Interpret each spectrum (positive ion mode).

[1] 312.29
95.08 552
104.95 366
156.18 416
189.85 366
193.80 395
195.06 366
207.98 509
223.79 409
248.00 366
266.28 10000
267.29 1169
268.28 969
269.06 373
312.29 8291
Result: Ion formula probably C19H38NO2+. (p = 0.69). Elutes at 12.5 min.

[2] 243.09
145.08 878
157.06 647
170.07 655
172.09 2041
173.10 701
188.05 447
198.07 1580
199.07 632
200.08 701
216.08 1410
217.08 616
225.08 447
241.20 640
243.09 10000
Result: [M+H]+ of C12H10N4O2; best candidate, uncertain: lumichrome, Cc1cc2nc3[nH]c(=O)[nH]c(=O)c3nc2cc1C. Elutes at 7.7 min.

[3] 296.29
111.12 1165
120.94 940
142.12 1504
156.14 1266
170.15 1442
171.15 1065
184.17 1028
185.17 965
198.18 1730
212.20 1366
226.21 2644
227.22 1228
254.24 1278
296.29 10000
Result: Ion formula probably C19H38NO+. Elutes at 18.5 min.

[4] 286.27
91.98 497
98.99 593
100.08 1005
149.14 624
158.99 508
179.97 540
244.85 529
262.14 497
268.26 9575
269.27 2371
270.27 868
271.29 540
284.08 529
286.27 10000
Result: The ion is C17H36NO2+. Elutes at 10.7 min.

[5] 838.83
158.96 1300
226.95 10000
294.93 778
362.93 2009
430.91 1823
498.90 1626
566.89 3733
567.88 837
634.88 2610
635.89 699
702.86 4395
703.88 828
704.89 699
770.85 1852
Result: Reads as salt cluster ion (C12H8O20F6Na11+). (p = 0.77). Elutes at 20.1 min.

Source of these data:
Study organism: Microbial and fungal isolates from lichen
Mass spectrometer: maXis
Material: agar culture extract
Dataset: Lichen isolates
MassIVE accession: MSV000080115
